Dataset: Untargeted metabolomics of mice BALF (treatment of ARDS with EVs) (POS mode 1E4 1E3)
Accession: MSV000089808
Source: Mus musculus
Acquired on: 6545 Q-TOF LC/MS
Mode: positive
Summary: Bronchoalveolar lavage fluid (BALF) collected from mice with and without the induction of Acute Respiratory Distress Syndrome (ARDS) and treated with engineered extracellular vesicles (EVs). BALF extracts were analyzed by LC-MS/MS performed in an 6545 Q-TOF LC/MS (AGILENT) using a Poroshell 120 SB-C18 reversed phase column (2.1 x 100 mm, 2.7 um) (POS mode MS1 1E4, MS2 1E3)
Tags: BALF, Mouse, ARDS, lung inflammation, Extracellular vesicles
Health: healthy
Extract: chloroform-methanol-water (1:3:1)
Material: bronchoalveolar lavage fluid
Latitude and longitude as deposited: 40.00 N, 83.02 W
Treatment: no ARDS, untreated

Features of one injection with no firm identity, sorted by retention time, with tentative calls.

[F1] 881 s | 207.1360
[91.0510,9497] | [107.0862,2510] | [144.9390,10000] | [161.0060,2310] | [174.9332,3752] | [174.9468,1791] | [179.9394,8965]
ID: Composition C11H20NaO2+; not identified further. Another ion of the same compound would help confirm this. Much of the strong signal is not assigned to this ion.

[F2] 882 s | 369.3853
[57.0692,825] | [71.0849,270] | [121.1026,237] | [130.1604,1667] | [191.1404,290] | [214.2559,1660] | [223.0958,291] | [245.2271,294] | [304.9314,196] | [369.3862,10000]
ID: Ion formula probably C23H49N2O+. This scan alone may not settle the call.

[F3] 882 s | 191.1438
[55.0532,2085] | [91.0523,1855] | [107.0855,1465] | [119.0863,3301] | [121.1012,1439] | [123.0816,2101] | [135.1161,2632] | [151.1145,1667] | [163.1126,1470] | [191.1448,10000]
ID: Losses from the precursor: C2H4 to 163.1126, C5H8 to 123.0816. No confident formula. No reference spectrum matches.

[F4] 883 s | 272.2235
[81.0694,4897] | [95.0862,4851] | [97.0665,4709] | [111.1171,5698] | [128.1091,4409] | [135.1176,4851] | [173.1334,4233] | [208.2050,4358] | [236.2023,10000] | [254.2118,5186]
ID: Composition C15H30NO3+; not identified further.

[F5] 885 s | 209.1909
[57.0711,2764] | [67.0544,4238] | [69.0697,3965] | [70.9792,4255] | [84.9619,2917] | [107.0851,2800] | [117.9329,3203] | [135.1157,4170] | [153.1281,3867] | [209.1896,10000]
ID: Composition C14H25O+; not identified further.

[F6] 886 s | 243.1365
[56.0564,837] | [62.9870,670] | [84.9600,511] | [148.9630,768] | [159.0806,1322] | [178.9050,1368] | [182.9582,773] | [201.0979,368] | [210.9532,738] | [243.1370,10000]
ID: Composition C14H20NaO2+; not identified further. Another ion of the same compound would help confirm this.

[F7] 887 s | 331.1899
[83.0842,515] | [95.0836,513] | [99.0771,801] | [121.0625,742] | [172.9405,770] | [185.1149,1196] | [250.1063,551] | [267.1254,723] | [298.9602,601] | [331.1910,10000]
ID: No confident formula. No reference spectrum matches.

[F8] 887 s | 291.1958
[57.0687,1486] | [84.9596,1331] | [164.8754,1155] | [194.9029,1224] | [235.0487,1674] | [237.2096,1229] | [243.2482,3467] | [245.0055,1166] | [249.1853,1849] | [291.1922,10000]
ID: Ion formula probably C16H28NaO3+. Another ion of the same compound would help confirm this.

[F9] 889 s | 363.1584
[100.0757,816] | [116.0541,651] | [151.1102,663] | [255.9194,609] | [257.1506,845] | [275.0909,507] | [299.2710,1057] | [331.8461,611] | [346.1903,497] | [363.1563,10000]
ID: No confident formula. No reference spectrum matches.

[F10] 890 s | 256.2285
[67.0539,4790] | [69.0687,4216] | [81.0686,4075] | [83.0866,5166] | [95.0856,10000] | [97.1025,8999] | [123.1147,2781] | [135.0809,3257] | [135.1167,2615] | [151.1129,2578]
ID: Composition C15H30NO2+; not identified further.

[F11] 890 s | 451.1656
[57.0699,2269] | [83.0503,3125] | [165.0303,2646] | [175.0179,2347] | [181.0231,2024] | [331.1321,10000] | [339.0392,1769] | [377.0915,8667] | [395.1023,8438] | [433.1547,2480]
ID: Losses from the precursor: H2O to 433.1547, C4H8 to 395.1023. Ranked ion formulas (unconfirmed): C28H23N2O4+, score 0.36; C20H27N4O6S+, score 0.08. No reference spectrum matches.

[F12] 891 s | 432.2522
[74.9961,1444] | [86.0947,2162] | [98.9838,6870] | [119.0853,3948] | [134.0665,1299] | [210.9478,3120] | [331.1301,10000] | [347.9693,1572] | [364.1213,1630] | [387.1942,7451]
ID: Losses from the precursor: C2H7N to 387.1942. No confident formula. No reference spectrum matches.

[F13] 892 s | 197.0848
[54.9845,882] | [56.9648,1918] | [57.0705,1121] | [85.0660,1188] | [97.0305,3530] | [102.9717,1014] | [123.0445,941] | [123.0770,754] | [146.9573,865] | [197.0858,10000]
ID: No confident formula. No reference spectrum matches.

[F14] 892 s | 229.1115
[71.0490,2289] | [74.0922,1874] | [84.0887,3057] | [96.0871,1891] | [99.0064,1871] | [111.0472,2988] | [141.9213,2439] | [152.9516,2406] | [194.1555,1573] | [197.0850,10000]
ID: Losses from the precursor: CH4O to 197.0850. No confident formula. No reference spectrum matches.

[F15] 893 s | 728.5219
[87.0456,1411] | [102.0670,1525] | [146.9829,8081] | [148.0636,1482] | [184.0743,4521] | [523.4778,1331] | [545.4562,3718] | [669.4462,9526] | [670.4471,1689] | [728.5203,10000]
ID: Ion formula probably C38H76NNaO8P+. Likely class: Glycerophospholipids.
Peak assignments: m/z 728.5203 C38H76NNaO8P+ (precursor); m/z 669.4462 C35H67NaO8P+ (C3H9N lost)

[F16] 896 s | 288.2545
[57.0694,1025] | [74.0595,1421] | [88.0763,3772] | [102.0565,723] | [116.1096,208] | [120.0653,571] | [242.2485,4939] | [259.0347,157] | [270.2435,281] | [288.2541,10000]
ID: Likely formula C16H33NO3 ([M+H]+, ion C16H34NO3+). Likely class: Carboxylic acids and derivatives.
Peak assignments: m/z 288.2541 C16H34NO3+ (precursor); m/z 270.2435 C16H32NO2+ (H2O lost); m/z 242.2485 C15H32NO+ (CH2O2 lost); m/z 120.0653 C4H10NO3+ (C12H24 lost); m/z 88.0763 C4H10NO+; m/z 74.0595 C3H8NO+; m/z 57.0694 C4H9+
Candidates for C16H33NO3 [M+H]+, with the chance of each: 2-[dodecyl(2-hydroxyethyl)amino]acetic acid, CCCCCCCCCCCCN(CCO)CC(=O)O, p=0.25; other, p=0.75

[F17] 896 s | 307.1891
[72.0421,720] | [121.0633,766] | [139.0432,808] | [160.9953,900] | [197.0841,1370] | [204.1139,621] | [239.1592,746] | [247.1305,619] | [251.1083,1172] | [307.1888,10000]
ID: No confident formula. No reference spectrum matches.

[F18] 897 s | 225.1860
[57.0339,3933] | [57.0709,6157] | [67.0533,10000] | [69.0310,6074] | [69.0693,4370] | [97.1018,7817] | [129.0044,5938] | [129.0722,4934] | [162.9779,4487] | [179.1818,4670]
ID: Ion formula probably C14H25O2+.

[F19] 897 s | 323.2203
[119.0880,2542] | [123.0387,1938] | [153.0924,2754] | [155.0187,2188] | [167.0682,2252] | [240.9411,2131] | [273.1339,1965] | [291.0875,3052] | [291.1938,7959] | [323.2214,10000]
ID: Losses from the precursor: CH4O to 291.1938. No confident formula. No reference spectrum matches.

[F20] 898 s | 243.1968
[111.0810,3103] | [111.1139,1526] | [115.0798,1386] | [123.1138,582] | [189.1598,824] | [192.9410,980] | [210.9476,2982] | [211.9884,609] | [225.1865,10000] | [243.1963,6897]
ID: Ion formula probably C14H27O3+. Another ion of the same compound would help confirm this.

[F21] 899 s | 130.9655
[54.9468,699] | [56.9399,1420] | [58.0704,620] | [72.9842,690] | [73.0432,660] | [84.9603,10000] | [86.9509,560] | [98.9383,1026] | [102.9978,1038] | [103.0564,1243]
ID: Reads as inorganic or metal-containing ion. This scan alone may not settle the call.

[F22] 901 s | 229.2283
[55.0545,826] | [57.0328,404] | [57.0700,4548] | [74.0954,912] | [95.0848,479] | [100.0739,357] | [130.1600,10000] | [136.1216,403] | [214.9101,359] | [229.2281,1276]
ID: Likely formula C13H28N2O ([M+H]+, ion C13H29N2O+). The call may need more than this one scan.
Peak assignments: m/z 229.2281 C13H29N2O+ (precursor); m/z 130.1600 C8H20N+ (C5H9NO lost); m/z 95.0848 C7H11+ (C6H18N2O lost); m/z 57.0700 C4H9+ (C9H20N2O lost); m/z 57.0328 C3H5O+ (C10H24N2 lost); m/z 55.0545 C4H7+ (C9H22N2O lost)
Candidates for C13H28N2O [M+H]+, with the chance of each: 1,1,3-tributylurea, CCCCNC(=O)N(CCCC)CCCC, p=0.20; other, p=0.80

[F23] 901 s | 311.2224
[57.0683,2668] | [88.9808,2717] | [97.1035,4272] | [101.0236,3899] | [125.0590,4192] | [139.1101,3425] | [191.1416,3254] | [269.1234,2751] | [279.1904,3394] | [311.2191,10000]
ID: No confident formula. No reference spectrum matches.

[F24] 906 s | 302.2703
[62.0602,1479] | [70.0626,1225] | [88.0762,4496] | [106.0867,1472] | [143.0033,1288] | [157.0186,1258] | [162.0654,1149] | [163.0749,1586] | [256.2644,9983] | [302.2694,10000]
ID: Likely formula C17H35NO3 ([M+H]+, ion C17H36NO3+). Likely class: Carboxylic acids and derivatives.
Peak assignments: m/z 302.2694 C17H36NO3+ (precursor); m/z 256.2644 C16H34NO+ (CH2O2 lost); m/z 106.0867 C4H12NO2+ (C13H24O lost); m/z 88.0762 C4H10NO+; m/z 62.0602 C2H8NO+

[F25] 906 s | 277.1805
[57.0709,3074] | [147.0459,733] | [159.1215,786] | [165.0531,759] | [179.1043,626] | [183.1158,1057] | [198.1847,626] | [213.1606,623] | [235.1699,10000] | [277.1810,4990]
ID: Ion formula probably C17H25O3+. This scan alone may not settle the call.
Peak assignments: m/z 277.1810 C17H25O3+ (precursor); m/z 235.1699 C15H23O2+ (C2H2O lost)

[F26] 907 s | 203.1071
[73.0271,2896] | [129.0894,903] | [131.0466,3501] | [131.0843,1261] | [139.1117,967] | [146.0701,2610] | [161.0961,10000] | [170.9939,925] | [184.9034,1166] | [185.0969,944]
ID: Likely formula C13H14O2 ([M+H]+, ion C13H15O2+).

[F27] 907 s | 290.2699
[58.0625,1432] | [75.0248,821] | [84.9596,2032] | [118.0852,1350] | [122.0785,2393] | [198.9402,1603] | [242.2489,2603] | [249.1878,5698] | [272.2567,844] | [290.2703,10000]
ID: Ion formula probably C16H36NO3+.

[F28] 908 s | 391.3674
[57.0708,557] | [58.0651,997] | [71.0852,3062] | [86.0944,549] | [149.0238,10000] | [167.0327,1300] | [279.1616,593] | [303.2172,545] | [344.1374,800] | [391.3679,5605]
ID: Composition C23H48N2NaO+; not identified further. Another ion of the same compound would help confirm this.

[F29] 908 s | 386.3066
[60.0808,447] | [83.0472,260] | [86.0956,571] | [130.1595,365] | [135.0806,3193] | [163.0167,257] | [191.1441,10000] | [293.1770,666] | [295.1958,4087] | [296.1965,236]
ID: [M+NH4]+ of C25H36O2; best candidate, uncertain: 2,2'-Methylenebis(6-tert-butyl-4-ethylphenol), CCc1cc(Cc2cc(CC)cc(C(C)(C)C)c2O)c(O)c(C(C)(C)C)c1. This scan alone may not settle the call.
Peak assignments: m/z 191.1441 C13H19O+ (C12H21NO lost); m/z 135.0806 C9H11O+
Candidates for C25H36O2 [M+NH4]+, with the chance of each: 2,2'-Methylenebis(6-tert-butyl-4-ethylphenol), CCc1cc(Cc2cc(CC)cc(C(C)(C)C)c2O)c(O)c(C(C)(C)C)c1, p=0.57; Cc1cc(C(C)(C)C)c(O)c(C)c1Cc1c(C)cc(C(C)(C)C)c(O)c1C, p=0.15; other, p=0.28

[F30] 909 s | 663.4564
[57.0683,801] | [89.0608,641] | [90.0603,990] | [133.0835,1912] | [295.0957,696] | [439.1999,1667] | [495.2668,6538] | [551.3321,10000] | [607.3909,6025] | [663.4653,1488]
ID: Ion formula probably C42H64O4P+. The call may need more than this one scan.

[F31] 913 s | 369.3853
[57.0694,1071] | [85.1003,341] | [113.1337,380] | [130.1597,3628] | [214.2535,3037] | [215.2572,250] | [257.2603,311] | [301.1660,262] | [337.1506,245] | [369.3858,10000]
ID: Composition C23H49N2O+; not identified further. This scan alone may not settle the call.
Peak assignments: m/z 369.3858 C23H49N2O+ (precursor); m/z 214.2535 C14H32N+ (C9H17NO lost); m/z 130.1597 C8H20N+; m/z 85.1003 C6H13+; m/z 57.0694 C4H9+

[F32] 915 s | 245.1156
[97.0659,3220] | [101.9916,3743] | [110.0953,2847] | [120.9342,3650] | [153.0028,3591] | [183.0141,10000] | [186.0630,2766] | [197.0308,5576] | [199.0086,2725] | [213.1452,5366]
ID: No confident formula. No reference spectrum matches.

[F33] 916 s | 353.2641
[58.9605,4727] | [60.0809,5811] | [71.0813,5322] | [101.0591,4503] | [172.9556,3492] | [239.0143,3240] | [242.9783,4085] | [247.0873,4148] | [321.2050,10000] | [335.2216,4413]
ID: No confident formula. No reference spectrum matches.

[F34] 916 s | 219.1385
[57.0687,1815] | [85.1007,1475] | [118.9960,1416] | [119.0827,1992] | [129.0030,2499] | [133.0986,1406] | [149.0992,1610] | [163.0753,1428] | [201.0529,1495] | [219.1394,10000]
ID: Ion formula probably C14H19O2+.
